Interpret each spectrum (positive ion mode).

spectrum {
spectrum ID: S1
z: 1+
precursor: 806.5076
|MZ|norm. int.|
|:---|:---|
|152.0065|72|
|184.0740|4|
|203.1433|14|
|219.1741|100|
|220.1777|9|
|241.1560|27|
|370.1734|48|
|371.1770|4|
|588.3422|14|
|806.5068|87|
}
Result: [M+Na]+ of C48H69N3O6; best candidate, uncertain: Irganox 3114, CC(C)(C)c1cc(Cn2c(=O)n(Cc3cc(C(C)(C)C)c(O)c(C(C)(C)C)c3)c(=O)n(Cc3cc(C(C)(C)C)c(O)c(C(C)(C)C)c3)c2=O)cc(C(C)(C)C)c1O. Class: Benzene and substituted derivatives. RT = 518 s.
Ranked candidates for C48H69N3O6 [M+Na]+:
0.69 Irganox 3114, CC(C)(C)c1cc(Cn2c(=O)n(Cc3cc(C(C)(C)C)c(O)c(C(C)(C)C)c3)c(=O)n(Cc3cc(C(C)(C)C)c(O)c(C(C)(C)C)c3)c2=O)cc(C(C)(C)C)c1O
0.31 none of these
Peak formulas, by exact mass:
152.0065 = C3H3N3NaO3+
184.0740 = C10H11NNaO+
203.1433 = C14H19O+
219.1741 = C15H23O+
241.1560 = C12H21N2O3+
370.1734 = C29H22+•
588.3422 = C33H47N3NaO5+
806.5068 = precursor

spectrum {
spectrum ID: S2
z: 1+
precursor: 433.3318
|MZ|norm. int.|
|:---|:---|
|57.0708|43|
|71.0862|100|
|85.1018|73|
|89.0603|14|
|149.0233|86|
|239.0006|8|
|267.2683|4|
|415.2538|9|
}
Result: Ion C27H45O4+, likely [M+H]+ of C27H44O4; structure open. Class: Benzene and substituted derivatives. RT = 521 s.
Ranked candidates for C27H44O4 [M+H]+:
0.14 CC(C)CCCCCCCOC(=O)c1ccccc1C(=O)OCCCCCCC(C)C
0.09 2-O-decyl 1-O-nonyl benzene-1,2-dicarboxylate, CCCCCCCCCCOC(=O)c1ccccc1C(=O)OCCCCCCCCC
0.77 none of these
Peak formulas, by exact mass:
57.0708 = C4H9+
71.0862 = C5H11+
85.1018 = C6H13+
149.0233 = C8H5O3+
267.2683 = C18H35O+

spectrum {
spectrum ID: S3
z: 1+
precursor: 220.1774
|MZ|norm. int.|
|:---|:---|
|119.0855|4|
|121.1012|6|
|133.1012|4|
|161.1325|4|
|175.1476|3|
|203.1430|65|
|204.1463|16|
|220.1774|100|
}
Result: Unknown. RT = 522 s

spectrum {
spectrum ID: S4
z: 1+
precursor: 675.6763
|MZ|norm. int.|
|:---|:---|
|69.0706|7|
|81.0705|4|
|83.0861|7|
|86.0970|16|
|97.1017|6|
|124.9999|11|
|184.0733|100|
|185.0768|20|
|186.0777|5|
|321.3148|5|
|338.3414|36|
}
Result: Fragments with one fitting formula: 97.1017 C7H13+, 86.0970 C5H12N+, 83.0861 C6H11+, 69.0706 C5H9+. RT = 524 s

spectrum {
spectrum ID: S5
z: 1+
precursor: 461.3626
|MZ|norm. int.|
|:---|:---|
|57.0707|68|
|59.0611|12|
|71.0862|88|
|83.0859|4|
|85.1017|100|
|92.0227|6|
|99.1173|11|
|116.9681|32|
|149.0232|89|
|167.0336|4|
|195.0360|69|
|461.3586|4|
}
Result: Tentatively CC(C)CCCCCCCCOC(=O)c1ccccc1C(=O)OCCCCCCCC(C)C or a related isomer (C29H48O4, [M+H]+). Class: Benzene and substituted derivatives. RT = 529 s.
Ranked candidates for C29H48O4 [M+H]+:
0.16 CC(C)CCCCCCCCOC(=O)c1ccccc1C(=O)OCCCCCCCC(C)C
0.08 1-O-decyl 2-O-undecyl benzene-1,2-dicarboxylate, CCCCCCCCCCCOC(=O)c1ccccc1C(=O)OCCCCCCCCCC
0.05 CC(C)CCCCCCCCCCOC(=O)c1ccccc1C(=O)OCCCCCC(C)C
0.04 1-O-decyl 2-O-(9-methyldecyl) benzene-1,2-dicarboxylate, CCCCCCCCCCOC(=O)c1ccccc1C(=O)OCCCCCCCCC(C)C
0.03 2-O-(8-methylnonyl) 1-O-undecyl benzene-1,2-dicarboxylate, CCCCCCCCCCCOC(=O)c1ccccc1C(=O)OCCCCCCCC(C)C
0.64 none of these
Peak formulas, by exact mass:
57.0707 = C4H9+
71.0862 = C5H11+
83.0859 = C6H11+
85.1017 = C6H13+
99.1173 = C7H15+
149.0232 = C8H5O3+
167.0336 = C8H7O4+
461.3586 = precursor

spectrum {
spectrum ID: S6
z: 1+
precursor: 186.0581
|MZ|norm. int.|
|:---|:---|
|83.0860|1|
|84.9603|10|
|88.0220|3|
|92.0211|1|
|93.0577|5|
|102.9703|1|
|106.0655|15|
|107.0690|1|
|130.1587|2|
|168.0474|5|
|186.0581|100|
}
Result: Tentative composition C8H12NO2S+. The call may need more than this one scan. RT = 529 s.
Peak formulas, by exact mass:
83.0860 = C6H11+
88.0220 = C3H6NS+ (C5H6O2 lost)
93.0577 = C6H7N+•
106.0655 = C7H8N+ (CH4O2S lost)
168.0474 = C8H10NOS+ (H2O lost)
186.0581 = precursor

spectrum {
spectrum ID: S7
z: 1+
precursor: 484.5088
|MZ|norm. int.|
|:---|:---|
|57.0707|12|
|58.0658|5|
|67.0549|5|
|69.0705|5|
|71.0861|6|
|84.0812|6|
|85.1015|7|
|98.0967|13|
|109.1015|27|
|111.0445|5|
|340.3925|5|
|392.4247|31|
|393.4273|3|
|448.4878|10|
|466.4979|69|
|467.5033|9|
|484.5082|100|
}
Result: Ion C31H66NO2+, likely [M+H]+ of C31H65NO2; structure open. RT = 520 s

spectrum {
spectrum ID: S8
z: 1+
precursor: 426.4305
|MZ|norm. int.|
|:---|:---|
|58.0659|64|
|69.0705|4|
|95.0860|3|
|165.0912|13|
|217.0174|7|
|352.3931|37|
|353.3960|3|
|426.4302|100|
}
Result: Tentative composition C27H56NO2+. RT = 526 s.
Peak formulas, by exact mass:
58.0659 = C3H8N+
69.0705 = C5H9+
95.0860 = C7H11+
426.4302 = precursor

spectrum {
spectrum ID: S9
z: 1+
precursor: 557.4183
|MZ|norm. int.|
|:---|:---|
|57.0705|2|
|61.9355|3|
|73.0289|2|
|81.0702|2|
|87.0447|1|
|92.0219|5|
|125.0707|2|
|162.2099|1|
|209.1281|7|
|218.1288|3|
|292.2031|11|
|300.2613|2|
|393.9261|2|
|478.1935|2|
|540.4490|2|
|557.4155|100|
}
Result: Fragments with one fitting formula: 87.0447 C4H7O2+, 81.0702 C6H9+, 73.0289 C3H5O2+, 57.0705 C4H9+. RT = 523 s

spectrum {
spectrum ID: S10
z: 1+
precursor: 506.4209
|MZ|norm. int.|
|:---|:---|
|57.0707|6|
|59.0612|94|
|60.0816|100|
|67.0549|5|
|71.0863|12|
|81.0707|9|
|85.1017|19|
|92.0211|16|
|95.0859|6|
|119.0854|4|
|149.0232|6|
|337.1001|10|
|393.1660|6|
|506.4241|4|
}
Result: Tentative composition C31H56NO4+. The call may need more than this one scan. RT = 523 s.
Peak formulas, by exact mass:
57.0707 = C4H9+
67.0549 = C5H7+
71.0863 = C5H11+
81.0707 = C6H9+
85.1017 = C6H13+
95.0859 = C7H11+
119.0854 = C9H11+
149.0232 = C8H5O3+
506.4241 = precursor

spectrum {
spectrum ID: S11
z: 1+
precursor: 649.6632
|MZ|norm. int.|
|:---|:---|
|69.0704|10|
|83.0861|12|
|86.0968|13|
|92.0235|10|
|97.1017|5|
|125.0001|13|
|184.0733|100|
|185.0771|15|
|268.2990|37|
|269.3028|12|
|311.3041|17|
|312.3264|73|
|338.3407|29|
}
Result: Fragments with one fitting formula: 86.0968 C5H12N+, 83.0861 C6H11+, 69.0704 C5H9+. RT = 519 s

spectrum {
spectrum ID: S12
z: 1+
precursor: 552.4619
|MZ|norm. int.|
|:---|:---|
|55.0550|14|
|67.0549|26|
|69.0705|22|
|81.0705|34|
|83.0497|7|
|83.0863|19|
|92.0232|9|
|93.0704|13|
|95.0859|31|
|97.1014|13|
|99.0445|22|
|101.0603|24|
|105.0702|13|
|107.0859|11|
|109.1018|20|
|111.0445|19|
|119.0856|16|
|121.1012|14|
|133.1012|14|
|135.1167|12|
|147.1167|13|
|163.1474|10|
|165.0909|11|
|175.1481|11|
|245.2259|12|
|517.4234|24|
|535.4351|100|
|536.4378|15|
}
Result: Tentative composition C33H62NO5+. RT = 523 s.
Peak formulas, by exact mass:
55.0550 = C4H7+
67.0549 = C5H7+
69.0705 = C5H9+
81.0705 = C6H9+
83.0497 = C5H7O+
83.0863 = C6H11+
93.0704 = C7H9+
95.0859 = C7H11+
97.1014 = C7H13+
99.0445 = C5H7O2+
101.0603 = C5H9O2+
105.0702 = C8H9+
107.0859 = C8H11+
109.1018 = C8H13+
111.0445 = C6H7O2+
119.0856 = C9H11+
121.1012 = C9H13+
133.1012 = C10H13+
135.1167 = C10H15+
147.1167 = C11H15+
165.0909 = C10H13O2+
175.1481 = C13H19+

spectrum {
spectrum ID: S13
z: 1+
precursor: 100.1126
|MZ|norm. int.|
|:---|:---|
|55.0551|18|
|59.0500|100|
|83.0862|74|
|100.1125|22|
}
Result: The ion is C6H14N+. RT = 525 s

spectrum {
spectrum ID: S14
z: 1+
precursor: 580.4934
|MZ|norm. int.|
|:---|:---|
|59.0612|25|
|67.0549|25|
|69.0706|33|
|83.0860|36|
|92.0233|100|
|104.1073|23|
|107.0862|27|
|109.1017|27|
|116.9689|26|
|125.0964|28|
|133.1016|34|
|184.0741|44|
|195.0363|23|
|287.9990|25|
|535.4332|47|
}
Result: Fragments with one fitting formula: 133.1016 C10H13+, 125.0964 C8H13O+, 109.1017 C8H13+, 107.0862 C8H11+, 104.1073 C5H14NO+, 83.0860 C6H11+, 67.0549 C5H7+. Often a marker: 104.1073 (choline); isomers are possible. RT = 524 s

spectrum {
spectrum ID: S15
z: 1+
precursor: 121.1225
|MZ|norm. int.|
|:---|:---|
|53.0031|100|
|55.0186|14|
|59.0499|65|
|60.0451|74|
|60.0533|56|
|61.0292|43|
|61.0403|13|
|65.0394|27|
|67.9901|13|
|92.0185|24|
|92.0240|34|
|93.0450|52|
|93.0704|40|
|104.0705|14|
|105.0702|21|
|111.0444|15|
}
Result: No confident match or formula. RT = 525 s

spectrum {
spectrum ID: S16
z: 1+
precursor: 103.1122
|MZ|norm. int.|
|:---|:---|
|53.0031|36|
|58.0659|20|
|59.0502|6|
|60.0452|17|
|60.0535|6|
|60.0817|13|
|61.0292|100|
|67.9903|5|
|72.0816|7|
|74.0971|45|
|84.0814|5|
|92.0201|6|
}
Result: Fragments with one fitting formula: 74.0971 C4H12N+. RT = 518 s

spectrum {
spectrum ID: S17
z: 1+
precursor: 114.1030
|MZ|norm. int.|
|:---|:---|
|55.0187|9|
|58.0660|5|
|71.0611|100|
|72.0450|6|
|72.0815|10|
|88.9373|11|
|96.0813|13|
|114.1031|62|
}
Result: Ion C5H12N3+, likely [M+H]+ of C5H11N3; structure open. RT = 527 s.
Peak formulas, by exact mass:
58.0660 = C3H8N+ (C2H4N2 lost)
71.0611 = C3H7N2+ (C2H5N lost)
72.0815 = C4H10N+ (CH2N2 lost)
114.1031 = precursor

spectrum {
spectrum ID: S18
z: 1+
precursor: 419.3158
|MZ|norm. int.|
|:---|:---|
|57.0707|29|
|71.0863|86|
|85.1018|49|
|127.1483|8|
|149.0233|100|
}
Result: Ion C26H43O4+, likely [M+H]+ of C26H42O4; structure open. Class: Benzene and substituted derivatives. RT = 529 s.
Ranked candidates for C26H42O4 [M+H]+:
0.30 Diisononyl phthalate, CC(C)CCCCCCOC(=O)c1ccccc1C(=O)OCCCCCCC(C)C
0.05 Bis(3,5,5-trimethylhexyl) phthalate, CC(CCOC(=O)c1ccccc1C(=O)OCCC(C)CC(C)(C)C)CC(C)(C)C
0.03 bis(2,4-dimethylheptyl) benzene-1,2-dicarboxylate, CCCC(C)CC(C)COC(=O)c1ccccc1C(=O)OCC(C)CC(C)CCC
0.62 none of these
Peak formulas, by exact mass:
57.0707 = C4H9+
71.0863 = C5H11+
85.1018 = C6H13+
127.1483 = C9H19+
149.0233 = C8H5O3+

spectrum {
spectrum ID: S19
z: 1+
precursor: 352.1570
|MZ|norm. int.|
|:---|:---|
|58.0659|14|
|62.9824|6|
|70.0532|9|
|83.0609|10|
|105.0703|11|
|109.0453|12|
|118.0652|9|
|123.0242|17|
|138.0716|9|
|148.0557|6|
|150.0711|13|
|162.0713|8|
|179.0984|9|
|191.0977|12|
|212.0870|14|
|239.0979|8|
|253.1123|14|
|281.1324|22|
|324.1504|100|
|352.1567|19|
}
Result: Fragments with one fitting formula: 118.0652 C8H8N+, 105.0703 C8H9+, 83.0609 C4H7N2+. RT = 529 s

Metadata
Organism or sample type: Homo sapiens
Mass spectrometer: Q-Exactive MS
Study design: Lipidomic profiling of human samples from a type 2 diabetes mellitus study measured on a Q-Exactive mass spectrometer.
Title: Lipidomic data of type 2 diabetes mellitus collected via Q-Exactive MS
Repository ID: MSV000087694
